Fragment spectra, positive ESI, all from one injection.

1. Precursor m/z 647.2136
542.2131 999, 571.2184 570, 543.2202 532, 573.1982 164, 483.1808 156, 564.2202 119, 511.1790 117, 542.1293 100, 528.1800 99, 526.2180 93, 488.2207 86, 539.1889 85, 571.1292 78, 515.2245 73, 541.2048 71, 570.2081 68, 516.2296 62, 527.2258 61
Tentative composition C36H31N4O8+. A better scan would help confirm this. Retention time: 20.7 min.

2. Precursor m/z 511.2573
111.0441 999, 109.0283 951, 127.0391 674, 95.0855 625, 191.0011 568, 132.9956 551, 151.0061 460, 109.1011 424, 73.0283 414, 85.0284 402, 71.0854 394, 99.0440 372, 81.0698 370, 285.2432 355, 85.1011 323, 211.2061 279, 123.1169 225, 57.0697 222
Tentatively the lipid SQMG 14:0 (C23H44O11S, [M+H-H2O]+). Retention time: 20.8 min.
Fragment ions: 57.0697 C4H9+; 71.0854 C5H11+; 73.0283 C3H5O2+; 81.0698 C6H9+; 85.0284 C4H5O2+; 85.1011 C6H13+; 95.0855 C7H11+; 99.0440 C5H7O2+; 109.0283 C6H5O2+; 109.1011 C8H13+; 111.0441 C6H7O2+; 123.1169 C9H15+; 127.0391 C6H7O3+; 132.9956 C4H5O3S+; 151.0061 C4H7O4S+; 191.0011 C6H7O5S+; 211.2061 C14H27O+; 285.2432 C17H33O3+

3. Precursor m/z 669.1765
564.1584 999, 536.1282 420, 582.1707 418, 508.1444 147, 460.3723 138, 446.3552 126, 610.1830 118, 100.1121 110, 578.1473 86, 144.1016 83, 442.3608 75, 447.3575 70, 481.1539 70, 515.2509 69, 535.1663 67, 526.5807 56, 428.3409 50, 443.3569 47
Small ions: 144.1016 C7H14NO2+, 100.1121 C6H14N+. No confident formula. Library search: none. Retention time: 20.8 min.

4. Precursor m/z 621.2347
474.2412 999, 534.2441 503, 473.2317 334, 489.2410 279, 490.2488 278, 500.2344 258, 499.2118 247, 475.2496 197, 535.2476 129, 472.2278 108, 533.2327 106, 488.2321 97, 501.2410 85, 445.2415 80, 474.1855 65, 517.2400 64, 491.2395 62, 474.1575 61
Tentative formulas, best first: C30H36F3N4O5S+ (97% of fragment height). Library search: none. Retention time: 20.8 min.

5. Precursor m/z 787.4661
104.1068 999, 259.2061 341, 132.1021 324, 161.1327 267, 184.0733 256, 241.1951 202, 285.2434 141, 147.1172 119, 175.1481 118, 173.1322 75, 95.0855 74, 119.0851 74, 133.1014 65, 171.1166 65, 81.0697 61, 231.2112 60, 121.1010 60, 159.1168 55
Small ions: 173.1322 C13H17+, 171.1166 C13H15+, 161.1327 C12H17+, 159.1168 C12H15+, 147.1172 C11H15+, 133.1014 C10H13+, 132.1021 C6H14NO2+, 121.1010 C9H13+, 119.0851 C9H11+, 104.1068 C5H14NO+, 95.0855 C7H11+, 81.0697 C6H9+. Commonly read as 104.1068 (choline), though other structures fit. No confident formula. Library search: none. Retention time: 20.8 min.

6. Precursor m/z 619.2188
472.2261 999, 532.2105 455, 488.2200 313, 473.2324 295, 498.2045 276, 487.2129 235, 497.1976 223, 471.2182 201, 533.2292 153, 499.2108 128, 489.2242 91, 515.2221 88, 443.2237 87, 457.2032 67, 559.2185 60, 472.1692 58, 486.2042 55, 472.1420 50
Tentative formulas, best first: C35H31N4O7+ (93% of fragment height). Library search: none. Retention time: 20.9 min.

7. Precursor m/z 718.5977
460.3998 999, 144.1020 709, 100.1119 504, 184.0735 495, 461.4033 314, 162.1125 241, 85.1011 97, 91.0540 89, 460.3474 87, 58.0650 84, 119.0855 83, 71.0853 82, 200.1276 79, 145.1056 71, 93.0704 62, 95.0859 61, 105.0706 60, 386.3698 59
Tentative formulas, best first: C44H80NO6+ (74% of fragment height). If C44H80NO6+: assigned ions: 460.3998 C26H54NO5+, 200.1276 C10H18NO3+, 162.1125 C7H16NO3+, 119.0855 C9H11+, 105.0706 C8H9+, 95.0859 C7H11+, 93.0704 C7H9+, 91.0540 C7H7+, 85.1011 C6H13+, 71.0853 C5H11+. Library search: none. Retention time: 20.9 min.

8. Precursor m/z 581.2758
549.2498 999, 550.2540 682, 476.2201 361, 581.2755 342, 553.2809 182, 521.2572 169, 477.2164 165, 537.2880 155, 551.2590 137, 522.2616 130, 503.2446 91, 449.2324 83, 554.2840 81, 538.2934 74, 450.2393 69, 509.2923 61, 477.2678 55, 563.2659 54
Ion C34H37N4O5+, likely [M+H]+ of C34H36N4O5; structure open. Class: Tetrapyrroles and derivatives. Retention time: 21.4 min.
Fragment ions: 450.2393 C26H32N3O4+; 476.2201 C30H28N4O2+•; 477.2164 C31H29N2O3+; 503.2446 C32H31N4O2+; 509.2923 C32H37N4O2+; 522.2616 C32H34N4O3+•; 549.2498 C33H33N4O4+; 553.2809 C33H37N4O4+; 563.2659 C34H35N4O4+; 581.2755 C34H37N4O5+ precursor

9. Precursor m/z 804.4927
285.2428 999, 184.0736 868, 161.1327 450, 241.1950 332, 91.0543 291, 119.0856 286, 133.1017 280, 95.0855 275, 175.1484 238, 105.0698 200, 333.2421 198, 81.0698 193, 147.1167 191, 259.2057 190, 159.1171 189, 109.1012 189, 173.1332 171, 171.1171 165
Small ions: 171.1171 C13H15+, 161.1327 C12H17+, 159.1171 C12H15+, 147.1167 C11H15+, 119.0856 C9H11+, 109.1012 C8H13+, 105.0698 C8H9+, 95.0855 C7H11+, 91.0543 C7H7+, 81.0698 C6H9+. Commonly read as 91.0543 (benzyl or tropylium), though other structures fit. No confident formula. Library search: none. Retention time: 21.4 min.

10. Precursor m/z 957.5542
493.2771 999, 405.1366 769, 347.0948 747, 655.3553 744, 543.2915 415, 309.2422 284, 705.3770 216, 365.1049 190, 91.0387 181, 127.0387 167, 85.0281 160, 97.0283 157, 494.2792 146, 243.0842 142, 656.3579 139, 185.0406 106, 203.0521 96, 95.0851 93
Small ions: 127.0387 C6H7O3+, 97.0283 C5H5O2+, 95.0851 C7H11+, 91.0387 C3H7O3+, 85.0281 C4H5O2+. No confident formula. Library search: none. Retention time: 21.6 min.

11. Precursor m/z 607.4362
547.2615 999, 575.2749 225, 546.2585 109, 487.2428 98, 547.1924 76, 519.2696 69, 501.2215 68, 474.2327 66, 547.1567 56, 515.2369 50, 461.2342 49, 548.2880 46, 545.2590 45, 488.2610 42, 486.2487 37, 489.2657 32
Ion formula C39H59O5+; adduct and structure open. A better scan would help confirm this. Much of the strong signal is not assigned to this ion. Retention time: 21.6 min.

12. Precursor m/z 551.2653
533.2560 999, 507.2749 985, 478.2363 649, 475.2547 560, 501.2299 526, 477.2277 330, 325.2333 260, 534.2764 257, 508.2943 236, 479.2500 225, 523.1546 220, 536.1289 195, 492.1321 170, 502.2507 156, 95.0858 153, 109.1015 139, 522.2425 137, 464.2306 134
Tentative composition C33H35N4O4+. Retention time: 21.7 min.
Fragment ions: 95.0858 C7H11+; 109.1015 C8H13+; 477.2277 C30H29N4O2+; 501.2299 C32H29N4O2+; 507.2749 C32H35N4O2+; 533.2560 C33H33N4O3+

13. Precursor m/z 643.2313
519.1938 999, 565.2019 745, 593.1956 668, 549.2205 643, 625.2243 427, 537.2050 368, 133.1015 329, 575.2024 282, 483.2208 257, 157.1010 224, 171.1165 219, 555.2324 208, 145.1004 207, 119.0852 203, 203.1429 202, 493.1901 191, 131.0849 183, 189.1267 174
Small ions: 171.1165 C13H15+, 157.1010 C12H13+, 133.1015 C10H13+, 119.0852 C9H11+. No confident formula. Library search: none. Retention time: 21.8 min.

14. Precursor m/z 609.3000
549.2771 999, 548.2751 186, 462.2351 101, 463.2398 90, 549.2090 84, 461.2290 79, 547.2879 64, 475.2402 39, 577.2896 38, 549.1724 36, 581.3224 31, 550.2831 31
No confident formula. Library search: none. Retention time: 21.9 min.

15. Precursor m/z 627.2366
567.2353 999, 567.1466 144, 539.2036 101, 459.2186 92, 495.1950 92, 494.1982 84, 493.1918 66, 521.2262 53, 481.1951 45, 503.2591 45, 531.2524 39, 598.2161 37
Tentative formulas, best first: C32H39N2O9S+ (80% of fragment height). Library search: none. Retention time: 22.0 min.

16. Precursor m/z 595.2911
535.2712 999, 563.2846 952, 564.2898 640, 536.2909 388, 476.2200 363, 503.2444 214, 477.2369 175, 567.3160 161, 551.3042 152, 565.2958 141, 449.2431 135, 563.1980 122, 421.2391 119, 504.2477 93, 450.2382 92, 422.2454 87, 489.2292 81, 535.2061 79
Tentative composition C35H39N4O5+. Retention time: 22.1 min.
Fragment ions: 421.2391 C28H29N4+; 449.2431 C27H33N2O4+; 450.2382 C26H32N3O4+; 476.2200 C30H28N4O2+•; 477.2369 C28H33N2O5+; 489.2292 C31H29N4O2+; 503.2444 C32H31N4O2+; 535.2712 C33H35N4O3+; 536.2909 C34H38N3O3+

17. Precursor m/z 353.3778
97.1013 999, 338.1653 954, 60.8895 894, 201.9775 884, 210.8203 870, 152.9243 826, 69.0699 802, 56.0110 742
Tentative composition C24H49O+. A better scan would help confirm this. Retention time: 22.4 min.

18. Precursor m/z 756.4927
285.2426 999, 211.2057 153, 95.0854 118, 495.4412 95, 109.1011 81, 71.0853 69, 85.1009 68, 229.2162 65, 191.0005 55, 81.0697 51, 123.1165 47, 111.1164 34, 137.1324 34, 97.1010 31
Probably SQDG 28:0, C37H70O12S, as [M+NH4]+. Retention time: 22.6 min.
Fragment ions: 71.0853 C5H11+; 81.0697 C6H9+; 85.1009 C6H13+; 95.0854 C7H11+; 109.1011 C8H13+; 123.1165 C9H15+; 191.0005 C6H7O5S+; 211.2057 C14H27O+; 229.2162 C14H29O2+; 285.2426 C17H33O3+; 495.4412 C31H59O4+

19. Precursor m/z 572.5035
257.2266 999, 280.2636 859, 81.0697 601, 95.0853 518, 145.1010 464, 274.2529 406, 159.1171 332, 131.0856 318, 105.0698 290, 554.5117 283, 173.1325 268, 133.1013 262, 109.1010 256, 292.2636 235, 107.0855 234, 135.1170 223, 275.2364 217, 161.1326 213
Tentative composition C37H66NO3+. Retention time: 22.7 min.
Fragment ions: 81.0697 C6H9+; 95.0853 C7H11+; 105.0698 C8H9+; 107.0855 C8H11+; 109.1010 C8H13+; 131.0856 C10H11+; 133.1013 C10H13+; 135.1170 C10H15+; 145.1010 C11H13+; 159.1171 C12H15+; 161.1326 C12H17+; 173.1325 C13H17+; 257.2266 C19H29+; 274.2529 C19H32N+; 275.2364 C19H31O+; 280.2636 C18H34NO+; 292.2636 C19H34NO+

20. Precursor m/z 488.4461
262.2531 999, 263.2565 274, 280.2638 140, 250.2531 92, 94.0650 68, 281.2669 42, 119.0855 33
Probably Cer 32:3;O2, C32H59NO3, as [M+H-H2O]+. Retention time: 22.9 min.
Fragment ions: 94.0650 C6H8N+; 250.2531 C17H32N+; 262.2531 C18H32N+; 280.2638 C18H34NO+

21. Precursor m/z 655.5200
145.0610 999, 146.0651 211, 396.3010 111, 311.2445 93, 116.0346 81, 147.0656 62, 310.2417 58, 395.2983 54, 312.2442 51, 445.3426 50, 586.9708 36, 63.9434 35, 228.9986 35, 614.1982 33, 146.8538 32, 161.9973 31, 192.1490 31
Small ions: 145.0610 C5H9N2O3+, 116.0346 C4H6NO3+. No confident formula. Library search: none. Retention time: 23.0 min.

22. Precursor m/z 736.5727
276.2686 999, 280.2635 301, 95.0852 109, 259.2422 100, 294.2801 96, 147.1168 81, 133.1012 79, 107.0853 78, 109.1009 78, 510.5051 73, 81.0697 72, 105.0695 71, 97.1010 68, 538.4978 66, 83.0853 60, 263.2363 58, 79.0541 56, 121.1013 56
Ion C43H78NO8+, likely [M+H]+ of C43H77NO8; structure open. Retention time: 23.1 min.
Fragment ions: 79.0541 C6H7+; 81.0697 C6H9+; 83.0853 C6H11+; 95.0852 C7H11+; 97.1010 C7H13+; 105.0695 C8H9+; 107.0853 C8H11+; 109.1009 C8H13+; 121.1013 C9H13+; 133.1012 C10H13+; 147.1168 C11H15+; 259.2422 C19H31+; 263.2363 C18H31O+; 276.2686 C19H34N+; 280.2635 C18H34NO+; 538.4978 C37H64NO+

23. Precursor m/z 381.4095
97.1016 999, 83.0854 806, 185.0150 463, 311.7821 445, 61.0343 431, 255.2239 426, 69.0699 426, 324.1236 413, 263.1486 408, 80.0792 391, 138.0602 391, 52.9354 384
Tentative composition C26H53O+. A better scan would help confirm this. Retention time: 23.3 min.

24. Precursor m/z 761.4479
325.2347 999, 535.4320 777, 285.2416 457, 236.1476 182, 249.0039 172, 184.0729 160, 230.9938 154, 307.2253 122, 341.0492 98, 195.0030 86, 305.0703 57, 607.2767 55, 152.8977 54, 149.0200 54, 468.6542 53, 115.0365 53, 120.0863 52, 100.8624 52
Tentatively the lipid SQDG 28:0 (C37H70O12S, [M+Na]+). Retention time: 23.4 min.
Fragment ions: 115.0365 C3H8NaO3+; 149.0200 C6H6NaO3+; 184.0729 C9H12O4+•; 230.9938 C6H8NaO6S+; 249.0039 C6H10NaO7S+; 285.2416 C17H33O3+; 305.0703 C8H17O12+; 307.2253 C17H32NaO3+; 325.2347 C17H34NaO4+; 607.2767 C26H48NaO12S+

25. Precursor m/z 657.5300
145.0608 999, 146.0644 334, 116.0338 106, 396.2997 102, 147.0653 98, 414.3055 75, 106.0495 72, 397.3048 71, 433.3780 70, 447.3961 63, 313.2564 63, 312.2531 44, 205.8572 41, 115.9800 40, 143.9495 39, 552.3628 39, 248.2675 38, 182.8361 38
Small ions: 145.0608 C5H9N2O3+, 116.0338 C4H6NO3+, 106.0495 C3H8NO3+. No confident formula. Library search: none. Retention time: 23.7 min.

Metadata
Source given for the study: environmental samples
Acquired on: Q Exactive
Preparation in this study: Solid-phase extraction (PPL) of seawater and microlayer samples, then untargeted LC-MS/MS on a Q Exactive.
Material: total organic matter
Setting: seaspray mesocosm
Extract: solid-phase extraction (PPL)
Data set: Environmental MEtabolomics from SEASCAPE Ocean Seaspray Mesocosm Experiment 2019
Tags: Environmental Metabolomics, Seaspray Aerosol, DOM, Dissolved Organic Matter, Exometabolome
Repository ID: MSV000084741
